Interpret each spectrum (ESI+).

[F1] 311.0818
strong (>30%): 108.044 [C6H6NO+] 156.011 [C6H6NO2S+ (*S(=O)(=O)c1ccc(N)cc1)] 156.076 [C6H10N3O2+ (*Nc1cc(OC)nc(OC)n1)]
medium (5-30%): 92.049 [C6H6N+ (*c1ccc(N)cc1)] 127.051 [C5H7N2O2+ (C7H8N2O2S lost)] 141.052 154.060 [C6H8N3O2+ (*Nc1cc(OC)nc(OC)n1)] 155.069 157.077 173.058 218.022 [C6H8N3O4S+ (*S(=O)(=O)Nc1cc(OC)nc(OC)n1)] 230.081 245.105 [C12H13N4O2+ (H2O2S lost)] 311.079 [C12H15N4O4S+ precursor]
weak (<5%): 99.056 124.050 126.070 157.015 157.044 158.008 174.061 246.104
Annotation: Likely Sulfadimethoxine, COc1cc(NS(=O)(=O)c2ccc(N)cc2)nc(OC)n1 (C12H14N4O4S, [M+H]+). RT = 289 s.
Structure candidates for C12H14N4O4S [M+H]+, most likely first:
Sulfadimethoxine, COc1cc(NS(=O)(=O)c2ccc(N)cc2)nc(OC)n1, p=0.78
sulphamoprine, COc1cc(OC)nc(NS(=O)(=O)c2ccc(N)cc2)n1, p=0.09
Sulfadoxine, COc1ncnc(NS(=O)(=O)c2ccc(N)cc2)c1OC, p=0.05
other, p=0.08

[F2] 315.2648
strong (>30%): 212.201 [C13H26NO+ (C4H9NO2 lost)]
medium (5-30%): 155.142 [C10H19O+ (C7H16N2O2 lost)] 213.204
weak (<5%): 137.133
Annotation: Tentatively 2-[3-(decanoylamino)propyl-dimethylazaniumyl]acetate, CCCCCCCCCC(=O)NCCC[N+](C)(C)CC(=O)[O-] (C17H34N2O3, [M+H]+). RT = 329 s.
Structure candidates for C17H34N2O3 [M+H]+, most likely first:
2-[3-(decanoylamino)propyl-dimethylazaniumyl]acetate, CCCCCCCCCC(=O)NCCC[N+](C)(C)CC(=O)[O-], p=0.54
other, p=0.46

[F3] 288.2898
strong (>30%): 288.290 [C17H38NO2+ precursor]
medium (5-30%): 120.103 [C5H14NO2+ (C12H24 lost)] 214.252 [C14H32N+ (C3H6O2 lost)] 241.234
weak (<5%): 102.091 [C5H12NO+ (C12H26O lost)]
Annotation: Tentatively 2,3-dihydroxypropyl-dodecyl-dimethylazanium, CCCCCCCCCCCC[N+](C)(C)CC(O)CO or a related isomer (C17H38NO2, [M]+). RT = 380 s.
Structure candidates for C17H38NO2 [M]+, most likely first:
2,3-dihydroxypropyl-dodecyl-dimethylazanium, CCCCCCCCCCCC[N+](C)(C)CC(O)CO, p=0.66
other, p=0.34

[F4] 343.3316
strong (>30%): 255.232 [C16H31O2+ (C4H12N2 lost)] 282.280 [C18H36NO+ (C2H7NO lost)]
medium (5-30%): 256.234 283.282 326.307 [C20H40NO2+ (NH3 lost)]
weak (<5%): 285.244 343.330 [C20H43N2O2+ precursor]
Annotation: Ion C20H43N2O2+, likely [M+H]+ of C20H42N2O2; structure open. RT = 457 s.
Structure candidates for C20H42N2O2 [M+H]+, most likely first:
N-[2-(2-hydroxyethylamino)ethyl]hexadecanamide, CCCCCCCCCCCCCCCC(=O)NCCNCCO, p=0.30
CCCCCCCCCCCCCCCC(=O)N(CCN)CCO (in silico), p=0.09
other, p=0.61

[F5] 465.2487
strong (>30%): 385.293 [C20H42NaO5+ (SO3 lost)]
medium (5-30%): 383.156 386.295 419.178
weak (<5%): 387.296 420.180 437.184
Annotation: Tentatively CCCCCCCCCCCCOCCOCCOCCOCCOS(=O)(=O)O or a related isomer (C20H42O8S, [M+Na]+). RT = 484 s.
Structure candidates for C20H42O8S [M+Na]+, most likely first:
CCCCCCCCCCCCOCCOCCOCCOCCOS(=O)(=O)O, p=0.66
other, p=0.34

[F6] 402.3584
strong (>30%): 283.264 [C18H35O2+ (C5H13NO2 lost)]
medium (5-30%): 284.267 402.358 [C23H48NO4+ precursor]
weak (<5%): 285.267
Annotation: Likely 2-hexadecanoyloxyethyl-bis(2-hydroxyethyl)-methylazanium, CCCCCCCCCCCCCCCC(=O)OCC[N+](C)(CCO)CCO or a close isomer (C23H48NO4, [M]+). RT = 488 s.
Structure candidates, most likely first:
2-hexadecanoyloxyethyl-bis(2-hydroxyethyl)-methylazanium, CCCCCCCCCCCCCCCC(=O)OCC[N+](C)(CCO)CCO as [M]+, p=0.70
2-[2-[2-(methylamino)ethoxy]ethoxy]ethyl hexadecanoate, CCCCCCCCCCCCCCCC(=O)OCCOCCOCCNC as [M+H]+, p=0.05
other, p=0.25

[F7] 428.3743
strong (>30%): 309.279 [C20H37O2+ (C5H13NO2 lost)]
medium (5-30%): 310.282 428.374 [C25H50NO4+ precursor]
weak (<5%): 311.285
Annotation: Tentatively CCCCCCCCC=CCCCCCCCC(=O)OCC[N+](C)(CCO)CCO or a related isomer (C25H50NO4, [M]+). RT = 501 s.
Structure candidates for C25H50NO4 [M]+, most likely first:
CCCCCCCCC=CCCCCCCCC(=O)OCC[N+](C)(CCO)CCO, p=0.59
other, p=0.41

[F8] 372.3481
strong (>30%): 283.264 [C18H35O2+ (C4H11NO lost)]
medium (5-30%): 284.267 310.311 [C20H40NO+ (C2H6O2 lost)] 372.348 [C22H46NO3+ precursor]
weak (<5%): 311.316 313.275
Annotation: Ion C22H46NO3+, likely [M+H]+ of C22H45NO3; structure open. RT = 501 s.
Structure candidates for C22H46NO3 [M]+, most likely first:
2-hexadecanoyloxyethyl-(2-hydroxyethyl)-dimethylazanium, CCCCCCCCCCCCCCCC(=O)OCC[N+](C)(C)CCO, p=0.11
other, p=0.89

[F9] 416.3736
strong (>30%): 297.279 [C19H37O2+ (C5H13NO2 lost)]
medium (5-30%): 298.283 416.373 [C24H50NO4+ precursor]
weak (<5%): 299.283
Annotation: Tentative composition C24H50NO4+. RT = 506 s.
Structure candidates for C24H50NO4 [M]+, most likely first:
CCCCCCCCCCCCCCCCC(=O)OCC[N+](C)(CCO)CCO (in silico), p=0.11
other, p=0.89

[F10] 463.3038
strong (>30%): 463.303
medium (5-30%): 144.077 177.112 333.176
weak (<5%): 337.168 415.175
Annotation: Tentatively CCCCCCCCCc1ccc(OCCOCCOCCOCCOCCO)cc1 or a related isomer (C25H44O6, [M+Na]+). This ion alone may not settle the call. RT = 512 s

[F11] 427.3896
strong (>30%): 324.325 [C21H42NO+ (C4H9NO2 lost)]
medium (5-30%): 309.277 [C20H37O2+ (C5H14N2O lost)] 325.328
weak (<5%): 326.327 385.178
Annotation: Tentatively carboxymethyl-dimethyl-[3-(octadecanoylamino)propyl]azanium, CCCCCCCCCCCCCCCCCC(=O)NCCC[N+](C)(C)CC(=O)[O-] or a related isomer (C25H50N2O3, [M+H]+). RT = 520 s.
Structure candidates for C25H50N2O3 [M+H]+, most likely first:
carboxymethyl-dimethyl-[3-(octadecanoylamino)propyl]azanium, CCCCCCCCCCCCCCCCCC(=O)NCCC[N+](C)(C)CC(=O)[O-], p=0.69
CC(C)CCCCCCCCCCCCCCC(=O)NCCC[N+](C)(C)CC(=O)[O-], p=0.06
other, p=0.25

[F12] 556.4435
strong (>30%): 133.086 [C6H13O3+] 177.112 [C8H17O4+]
medium (5-30%): 113.135 117.093 [C6H13O2+] 127.149 [C9H19+] 134.091 169.195 [C12H25+] 175.100 213.223 [C14H29O+] 214.226 221.137 [C10H21O5+] 257.246 [C16H33O2+] 283.179 301.272 [C18H37O3+] 302.274 309.192 327.205 [C14H31O8+] 371.225 [C16H35O9+ (C12H27N lost)] 372.230 407.340 451.356 539.413 [C28H59O9+ (NH3 lost)] 540.423 556.435 [C28H62NO9+ precursor]
Annotation: Tentatively Octaethylene glycol monododecyl ether, CCCCCCCCCCCCOCCOCCOCCOCCOCCOCCOCCOCCO or a related isomer (C28H58O9, [M+NH4]+). RT = 524 s.
Structure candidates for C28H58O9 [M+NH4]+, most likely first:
Octaethylene glycol monododecyl ether, CCCCCCCCCCCCOCCOCCOCCOCCOCCOCCOCCOCCO, p=0.60
other, p=0.40

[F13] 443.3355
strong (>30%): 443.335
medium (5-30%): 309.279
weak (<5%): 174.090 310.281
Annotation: Ion C23H48NaO6+, likely [M+Na]+ of C23H48O6; structure open. This ion alone may not settle the call. RT = 531 s

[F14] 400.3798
strong (>30%): 311.295 [C20H39O2+ (C4H11NO lost)]
medium (5-30%): 312.298 400.378 [C24H50NO3+ precursor]
weak (<5%): 313.302 341.306
Annotation: Tentatively 2-hydroxyethyl-dimethyl-(2-octadecanoyloxyethyl)azanium, CCCCCCCCCCCCCCCCCC(=O)OCC[N+](C)(C)CCO or a related isomer (C24H50NO3, [M]+). RT = 548 s.
Structure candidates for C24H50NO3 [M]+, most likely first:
2-hydroxyethyl-dimethyl-(2-octadecanoyloxyethyl)azanium, CCCCCCCCCCCCCCCCCC(=O)OCC[N+](C)(C)CCO, p=0.59
other, p=0.41

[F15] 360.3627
strong (>30%): 268.299 [C18H38N+ (C7H8 lost)] 360.362 [C25H46N+ precursor]
medium (5-30%): 91.054 [C7H7+] 269.304 310.348 [C21H44N+ (C4H2 lost)] 340.356
weak (<5%): 322.344 [C22H44N+ (C3H2 lost)]
Annotation: Likely Cetalkonium, CCCCCCCCCCCCCCCC[N+](C)(C)Cc1ccccc1 or a close isomer (C25H46N, [M]+). RT = 549 s.
Structure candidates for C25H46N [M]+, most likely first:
Cetalkonium, CCCCCCCCCCCCCCCC[N+](C)(C)Cc1ccccc1, p=0.83
other, p=0.17

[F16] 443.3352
strong (>30%): 311.295 [C20H39O2+ (C3H9NaO4 lost)] 443.336 [C23H48NaO6+ precursor]
medium (5-30%): 312.298 313.306 [C20H41O2+ (C3H7NaO4 lost)] 325.310 [C21H41O2+ (C2H7NaO4 lost)]
weak (<5%): 326.315
Annotation: Ion C23H48NaO6+, likely [M+Na]+ of C23H48O6; structure open. This ion alone may not settle the call. RT = 563 s

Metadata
Study organism: Homo sapiens
Instrument: maXis
Material: child mattress dust
Health: no asthma
Project: Mattress Dust
Accession: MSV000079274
